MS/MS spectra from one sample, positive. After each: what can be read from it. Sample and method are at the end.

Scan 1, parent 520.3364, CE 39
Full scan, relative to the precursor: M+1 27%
abundant, over 33% at m/z 104.106 [C5H14NO+] 184.072 [C5H15NO4P+].
less abundant, 8 to 33% at m/z 124.998 [C2H6O4P+].
low abundance, up to 8% at m/z 105.108 146.979 166.059 313.271 [C19H37O3+].
Assignment: C26H51NO7P+; most likely C26H50NO7P as [M+H]+. No structure assigned. Retention 171 s.

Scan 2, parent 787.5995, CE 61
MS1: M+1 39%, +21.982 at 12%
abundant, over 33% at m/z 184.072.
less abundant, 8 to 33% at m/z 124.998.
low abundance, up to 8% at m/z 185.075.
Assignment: The ion is C44H85NO8P+. The selected precursor is its M+1 isotope peak. Retention 174 s.

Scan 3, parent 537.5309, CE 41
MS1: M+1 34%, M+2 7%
abundant, over 33% at m/z 282.277 [C18H36NO+].
less abundant, 8 to 33% at m/z 104.105 [C5H14NO+].
low abundance, up to 8% at m/z 105.111 125.001 250.162 281.293 [C18H37N2+] 283.279.
Assignment: The ion is C34H69N2O2+. A better scan would help confirm this. Retention 176 s.

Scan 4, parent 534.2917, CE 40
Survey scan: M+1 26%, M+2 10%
abundant, over 33% at m/z 104.106 [C5H14NO+].
less abundant, 8 to 33% at m/z 105.001 106.995 126.078 146.979.
low abundance, up to 8% at m/z 103.038 [C4H7O3+] 115.022 117.089 121.049 124.014 133.085 133.110 135.040 137.130 140.140 147.080 162.954 164.916 169.065 174.132 193.119 230.085 260.068 283.264 307.166 327.276 343.136 411.217.
Assignment: A weak lead: LPC 16:0, C24H50NO7P, [M+K]+. Retention 182 s.

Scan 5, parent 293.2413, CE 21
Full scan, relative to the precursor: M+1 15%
abundant, over 33% at m/z 160.131 [C8H18NO2+].
less abundant, 8 to 33% at m/z 142.121 [C8H16NO+].
low abundance, up to 8% at m/z 100.073 102.089 112.110 123.116 161.137 202.102.
Assignment: Tentatively Edetol, CC(O)CN(CCN(CC(C)O)CC(C)O)CC(C)O (C14H32N2O4, [M+H]+). Likely class: Organonitrogen compounds. Retention 172 s.
Candidates for C14H32N2O4 [M+H]+, with the chance of each: Edetol, CC(O)CN(CCN(CC(C)O)CC(C)O)CC(C)O: 53%; other: 47%

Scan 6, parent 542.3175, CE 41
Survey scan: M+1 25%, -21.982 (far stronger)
abundant, over 33% at m/z 104.105 [C5H14NO+].
less abundant, 8 to 33% at m/z 146.980 [C2H5NaO4P+].
low abundance, up to 8% at m/z 109.100 [C8H13+] 114.065 121.027 123.081 140.118 141.098 143.078 147.981 156.066 184.070 193.155 215.130 238.104 256.255 262.105 275.177 283.261 [C18H35O2+] 284.287 310.127 311.289 327.060 337.270 [C21H37O3+] 338.276 351.117 483.243 [C23H41NaO7P+ loss of C3H9N] 484.249.
Assignment: A weak lead: LPC 18:2, C26H50NO7P, [M+Na]+. Retention 176 s.

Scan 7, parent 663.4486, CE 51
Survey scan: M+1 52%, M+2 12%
abundant, over 33% at m/z 327.076 383.138 [C22H24O4P+] 439.199 [C26H32O4P+] 495.263 [C30H40O4P+].
less abundant, 8 to 33% at m/z 184.074 251.042.
low abundance, up to 8% at m/z 121.026 133.100 154.132 168.134 174.129 214.156 238.104 307.105 328.086 333.311 [C23H41O+] 363.161 383.099 551.332 586.338.
Assignment: Likely Tris(2,4-di-tert-butylphenyl)phosphate, CC(C)(C)c1ccc(OP(=O)(Oc2ccc(C(C)(C)C)cc2C(C)(C)C)Oc2ccc(C(C)(C)C)cc2C(C)(C)C)c(C(C)(C)C)c1 or a close isomer (C42H63O4P, [M+H]+). Likely class: Organic phosphoric acids and derivatives. Retention 181 s.
Candidates for C42H63O4P [M+H]+, with the chance of each: Tris(2,4-di-tert-butylphenyl)phosphate, CC(C)(C)c1ccc(OP(=O)(Oc2ccc(C(C)(C)C)cc2C(C)(C)C)Oc2ccc(C(C)(C)C)cc2C(C)(C)C)c(C(C)(C)C)c1: 41%; tris(3,5-ditert-butylphenyl) phosphate, CC(C)(C)c1cc(OP(=O)(Oc2cc(C(C)(C)C)cc(C(C)(C)C)c2)Oc2cc(C(C)(C)C)cc(C(C)(C)C)c2)cc(C(C)(C)C)c1: 3%; other: 56%

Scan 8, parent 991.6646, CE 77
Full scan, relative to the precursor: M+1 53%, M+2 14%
abundant, over 33% at m/z 104.105 [C5H14NO+] 184.070.
less abundant, 8 to 33% at m/z 115.066 185.077 226.109 283.148 [C10H23N2O7+].
low abundance, up to 8% at m/z 185.096 198.091 203.057 [C5H17O4P2+] 476.306 574.216 629.401 765.189 815.031.
Assignment: Best ion formula, uncertain: C48H101N2O14P2+. Another ion of the same compound would help confirm this. Retention 179 s.

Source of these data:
Species: Homo sapiens
MS platform: Agilent 6550 QTOF
Sample metadata: material: follicular fluid; method: HILIC positive mode; sample source: Follicular fluid; fertility status: Control
Dataset: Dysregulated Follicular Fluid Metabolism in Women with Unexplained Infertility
